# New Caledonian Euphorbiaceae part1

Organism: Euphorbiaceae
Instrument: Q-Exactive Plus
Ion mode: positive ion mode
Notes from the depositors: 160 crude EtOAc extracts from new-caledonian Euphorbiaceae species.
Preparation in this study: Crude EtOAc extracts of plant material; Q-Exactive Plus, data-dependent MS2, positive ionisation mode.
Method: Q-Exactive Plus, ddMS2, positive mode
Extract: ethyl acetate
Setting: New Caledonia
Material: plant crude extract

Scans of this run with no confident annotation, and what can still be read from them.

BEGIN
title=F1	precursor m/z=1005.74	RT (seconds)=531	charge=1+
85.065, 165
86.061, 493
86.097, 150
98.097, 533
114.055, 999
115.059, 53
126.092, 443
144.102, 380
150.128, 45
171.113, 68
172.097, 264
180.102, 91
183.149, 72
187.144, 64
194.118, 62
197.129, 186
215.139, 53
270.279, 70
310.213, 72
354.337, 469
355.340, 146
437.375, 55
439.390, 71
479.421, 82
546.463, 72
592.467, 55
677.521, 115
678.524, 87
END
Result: Small ions: 172.097 C8H14NO3+, 171.113 C8H15N2O2+, 144.102 C7H14NO2+, 126.092 C7H12NO+, 114.055 C5H8NO2+, 98.097 C6H12N+, 86.097 C5H12N+, 86.061 C4H8NO+, 85.065 C5H9O+. Possible markers: 86.097 (leucine or isoleucine immonium).

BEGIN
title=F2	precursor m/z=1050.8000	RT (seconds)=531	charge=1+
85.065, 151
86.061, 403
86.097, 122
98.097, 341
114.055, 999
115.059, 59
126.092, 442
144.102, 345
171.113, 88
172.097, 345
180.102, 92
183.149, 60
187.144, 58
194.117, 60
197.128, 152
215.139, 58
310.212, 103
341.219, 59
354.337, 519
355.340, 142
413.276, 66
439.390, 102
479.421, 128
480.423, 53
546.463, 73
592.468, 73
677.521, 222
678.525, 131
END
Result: Small ions: 172.097 C8H14NO3+, 171.113 C8H15N2O2+, 144.102 C7H14NO2+, 126.092 C7H12NO+, 114.055 C5H8NO2+, 98.097 C6H12N+, 86.097 C5H12N+, 86.061 C4H8NO+, 85.065 C5H9O+.

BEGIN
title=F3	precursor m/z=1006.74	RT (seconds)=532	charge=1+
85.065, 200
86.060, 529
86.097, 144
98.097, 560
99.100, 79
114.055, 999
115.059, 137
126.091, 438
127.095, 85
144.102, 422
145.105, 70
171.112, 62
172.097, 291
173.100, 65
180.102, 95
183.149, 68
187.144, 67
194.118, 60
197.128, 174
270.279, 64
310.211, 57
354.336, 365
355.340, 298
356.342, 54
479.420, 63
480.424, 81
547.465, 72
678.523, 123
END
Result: Small ions: 144.102 C7H14NO2+, 126.091 C7H12NO+, 114.055 C5H8NO2+, 98.097 C6H12N+, 86.097 C5H12N+, 86.060 C4H8NO+, 85.065 C5H9O+.

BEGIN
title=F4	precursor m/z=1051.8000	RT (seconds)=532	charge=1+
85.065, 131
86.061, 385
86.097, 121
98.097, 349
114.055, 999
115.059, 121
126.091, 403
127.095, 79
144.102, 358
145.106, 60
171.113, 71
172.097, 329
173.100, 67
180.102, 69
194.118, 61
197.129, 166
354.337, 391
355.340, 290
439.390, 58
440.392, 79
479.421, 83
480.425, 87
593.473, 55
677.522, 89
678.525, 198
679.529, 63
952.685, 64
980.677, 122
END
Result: Small ions: 172.097 C8H14NO3+, 171.113 C8H15N2O2+, 144.102 C7H14NO2+, 126.091 C7H12NO+, 114.055 C5H8NO2+, 98.097 C6H12N+, 86.097 C5H12N+, 86.061 C4H8NO+, 85.065 C5H9O+.

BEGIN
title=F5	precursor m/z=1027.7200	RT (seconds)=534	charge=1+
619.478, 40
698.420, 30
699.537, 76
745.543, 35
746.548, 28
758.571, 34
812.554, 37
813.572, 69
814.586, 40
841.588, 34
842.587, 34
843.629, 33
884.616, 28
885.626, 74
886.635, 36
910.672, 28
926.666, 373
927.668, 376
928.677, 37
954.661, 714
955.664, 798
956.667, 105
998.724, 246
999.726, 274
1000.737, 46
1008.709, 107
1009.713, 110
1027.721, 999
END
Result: No annotation.

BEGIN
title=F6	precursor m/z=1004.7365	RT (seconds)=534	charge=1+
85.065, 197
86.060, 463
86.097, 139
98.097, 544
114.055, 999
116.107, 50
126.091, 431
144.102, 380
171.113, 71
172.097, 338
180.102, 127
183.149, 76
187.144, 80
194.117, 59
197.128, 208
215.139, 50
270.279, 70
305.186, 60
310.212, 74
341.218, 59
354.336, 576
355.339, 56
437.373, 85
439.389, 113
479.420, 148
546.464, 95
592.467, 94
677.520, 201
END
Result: Small ions: 172.097 C8H14NO3+, 171.113 C8H15N2O2+, 144.102 C7H14NO2+, 126.091 C7H12NO+, 114.055 C5H8NO2+, 98.097 C6H12N+, 86.097 C5H12N+, 86.060 C4H8NO+, 85.065 C5H9O+.

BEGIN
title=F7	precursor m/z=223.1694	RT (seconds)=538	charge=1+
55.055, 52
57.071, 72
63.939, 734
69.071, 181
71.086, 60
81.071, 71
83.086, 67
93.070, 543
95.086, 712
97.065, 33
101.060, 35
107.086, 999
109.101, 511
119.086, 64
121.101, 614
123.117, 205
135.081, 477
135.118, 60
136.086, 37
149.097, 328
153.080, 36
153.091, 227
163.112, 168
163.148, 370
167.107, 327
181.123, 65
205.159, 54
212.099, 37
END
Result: Small ions: 163.148 C12H19+, 163.112 C11H15O+, 153.091 C9H13O2+, 149.097 C10H13O+, 135.081 C9H11O+, 119.086 C9H11+, 109.101 C8H13+, 107.086 C8H11+, 95.086 C7H11+, 93.070 C7H9+, 81.071 C6H9+, 71.086 C5H11+, 69.071 C5H9+, 55.055 C4H7+.

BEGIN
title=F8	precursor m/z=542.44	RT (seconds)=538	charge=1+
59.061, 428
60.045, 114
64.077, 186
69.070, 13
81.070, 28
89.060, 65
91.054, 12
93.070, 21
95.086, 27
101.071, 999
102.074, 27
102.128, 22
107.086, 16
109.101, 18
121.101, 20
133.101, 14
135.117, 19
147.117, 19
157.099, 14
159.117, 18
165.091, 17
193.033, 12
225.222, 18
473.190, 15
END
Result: Small ions: 101.071 C4H9N2O+, 89.060 C4H9O2+, 60.045 C2H6NO+, 59.061 C2H7N2+.

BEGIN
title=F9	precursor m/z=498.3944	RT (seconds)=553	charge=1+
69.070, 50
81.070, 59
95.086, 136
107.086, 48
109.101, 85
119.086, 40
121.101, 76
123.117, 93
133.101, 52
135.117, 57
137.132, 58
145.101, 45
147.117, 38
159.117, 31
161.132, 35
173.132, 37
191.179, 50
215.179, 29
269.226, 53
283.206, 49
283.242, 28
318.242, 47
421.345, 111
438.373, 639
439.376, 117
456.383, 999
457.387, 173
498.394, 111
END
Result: Small ions: 137.132 C10H17+, 109.101 C8H13+, 95.086 C7H11+, 81.070 C6H9+.

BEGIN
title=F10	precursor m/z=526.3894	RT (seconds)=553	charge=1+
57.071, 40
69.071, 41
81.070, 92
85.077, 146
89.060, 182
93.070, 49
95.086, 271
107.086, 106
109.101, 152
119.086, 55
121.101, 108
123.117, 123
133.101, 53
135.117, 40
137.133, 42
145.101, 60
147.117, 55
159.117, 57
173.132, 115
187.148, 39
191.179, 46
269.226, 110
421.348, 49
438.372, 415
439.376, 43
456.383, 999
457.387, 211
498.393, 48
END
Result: Small ions: 119.086 C9H11+, 109.101 C8H13+, 107.086 C8H11+, 95.086 C7H11+, 89.060 C4H9O2+, 85.077 C4H9N2+, 81.070 C6H9+. Possible markers: 89.060 (polyethylene glycol unit).

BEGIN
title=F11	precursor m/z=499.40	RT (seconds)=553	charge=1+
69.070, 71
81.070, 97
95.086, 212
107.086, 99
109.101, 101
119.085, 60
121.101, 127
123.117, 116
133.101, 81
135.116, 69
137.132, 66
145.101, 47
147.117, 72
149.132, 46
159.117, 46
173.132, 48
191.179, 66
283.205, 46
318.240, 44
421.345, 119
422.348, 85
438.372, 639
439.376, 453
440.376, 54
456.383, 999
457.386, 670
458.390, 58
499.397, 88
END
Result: Small ions: 137.132 C10H17+, 119.085 C9H11+, 109.101 C8H13+, 107.086 C8H11+, 95.086 C7H11+, 81.070 C6H9+, 69.070 C5H9+.

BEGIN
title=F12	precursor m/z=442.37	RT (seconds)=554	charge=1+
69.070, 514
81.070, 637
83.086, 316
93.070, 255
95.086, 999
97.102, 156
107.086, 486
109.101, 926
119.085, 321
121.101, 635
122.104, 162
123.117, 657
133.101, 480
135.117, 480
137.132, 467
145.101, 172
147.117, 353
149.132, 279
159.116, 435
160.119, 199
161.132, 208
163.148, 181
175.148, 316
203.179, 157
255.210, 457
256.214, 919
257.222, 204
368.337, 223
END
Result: Small ions: 163.148 C12H19+, 137.132 C10H17+, 119.085 C9H11+, 109.101 C8H13+, 107.086 C8H11+, 97.102 C7H13+, 95.086 C7H11+, 93.070 C7H9+, 83.086 C6H11+, 81.070 C6H9+, 69.070 C5H9+.

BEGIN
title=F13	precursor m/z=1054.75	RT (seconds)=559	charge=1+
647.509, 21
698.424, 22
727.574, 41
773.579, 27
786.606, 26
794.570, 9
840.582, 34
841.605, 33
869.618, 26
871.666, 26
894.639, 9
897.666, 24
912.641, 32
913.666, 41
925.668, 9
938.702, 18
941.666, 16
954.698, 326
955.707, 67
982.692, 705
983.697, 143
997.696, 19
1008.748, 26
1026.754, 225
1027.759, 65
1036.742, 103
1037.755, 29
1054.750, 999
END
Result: Unassigned.

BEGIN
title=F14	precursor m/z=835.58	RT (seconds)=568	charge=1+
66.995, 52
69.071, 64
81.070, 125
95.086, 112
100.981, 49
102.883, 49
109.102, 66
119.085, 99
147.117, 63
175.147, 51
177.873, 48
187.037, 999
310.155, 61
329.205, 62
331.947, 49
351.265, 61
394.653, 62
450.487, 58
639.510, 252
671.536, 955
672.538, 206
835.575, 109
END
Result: Small ions: 119.085 C9H11+, 109.102 C8H13+, 95.086 C7H11+, 81.070 C6H9+.

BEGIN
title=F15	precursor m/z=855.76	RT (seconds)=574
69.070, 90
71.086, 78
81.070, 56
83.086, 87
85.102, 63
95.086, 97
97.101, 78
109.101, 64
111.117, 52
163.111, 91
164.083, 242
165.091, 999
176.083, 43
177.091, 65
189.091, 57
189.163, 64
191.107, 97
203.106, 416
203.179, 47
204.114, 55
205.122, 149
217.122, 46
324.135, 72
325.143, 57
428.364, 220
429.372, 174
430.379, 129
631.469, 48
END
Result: Small ions: 111.117 C8H15+, 109.101 C8H13+, 97.101 C7H13+, 95.086 C7H11+, 85.102 C6H13+, 83.086 C6H11+, 81.070 C6H9+, 71.086 C5H11+, 69.070 C5H9+.

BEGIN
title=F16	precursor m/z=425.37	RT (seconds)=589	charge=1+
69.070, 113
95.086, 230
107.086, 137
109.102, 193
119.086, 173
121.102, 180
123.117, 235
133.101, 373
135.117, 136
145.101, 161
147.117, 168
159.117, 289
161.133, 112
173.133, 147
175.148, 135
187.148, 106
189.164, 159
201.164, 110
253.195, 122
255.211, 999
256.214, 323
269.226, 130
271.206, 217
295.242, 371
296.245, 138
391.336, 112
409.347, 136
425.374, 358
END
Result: Small ions: 119.086 C9H11+, 109.102 C8H13+, 107.086 C8H11+, 95.086 C7H11+, 69.070 C5H9+.

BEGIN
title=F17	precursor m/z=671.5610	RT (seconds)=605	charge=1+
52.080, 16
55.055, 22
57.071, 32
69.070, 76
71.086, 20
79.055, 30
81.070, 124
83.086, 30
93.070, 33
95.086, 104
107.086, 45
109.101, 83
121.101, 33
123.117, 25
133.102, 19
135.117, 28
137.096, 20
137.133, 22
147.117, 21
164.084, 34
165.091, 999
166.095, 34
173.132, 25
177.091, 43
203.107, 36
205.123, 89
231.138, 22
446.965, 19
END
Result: Small ions: 109.101 C8H13+, 95.086 C7H11+, 81.070 C6H9+, 69.070 C5H9+.

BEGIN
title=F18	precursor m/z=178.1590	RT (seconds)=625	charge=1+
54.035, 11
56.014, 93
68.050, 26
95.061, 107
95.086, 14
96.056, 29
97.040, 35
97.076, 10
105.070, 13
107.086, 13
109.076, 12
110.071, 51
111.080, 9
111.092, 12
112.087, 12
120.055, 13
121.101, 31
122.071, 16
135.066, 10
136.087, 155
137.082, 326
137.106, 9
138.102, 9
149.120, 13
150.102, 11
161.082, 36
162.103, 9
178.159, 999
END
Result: Small ions: 68.050 C4H6N+.

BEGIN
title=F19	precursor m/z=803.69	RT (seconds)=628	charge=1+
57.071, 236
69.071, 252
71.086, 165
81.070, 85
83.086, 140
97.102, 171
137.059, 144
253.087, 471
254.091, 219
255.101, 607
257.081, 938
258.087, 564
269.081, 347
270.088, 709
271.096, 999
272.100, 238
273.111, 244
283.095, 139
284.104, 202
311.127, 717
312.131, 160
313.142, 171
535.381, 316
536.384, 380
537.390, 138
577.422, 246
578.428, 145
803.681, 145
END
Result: Small ions: 97.102 C7H13+, 83.086 C6H11+, 81.070 C6H9+, 71.086 C5H11+, 69.071 C5H9+, 57.071 C4H9+.
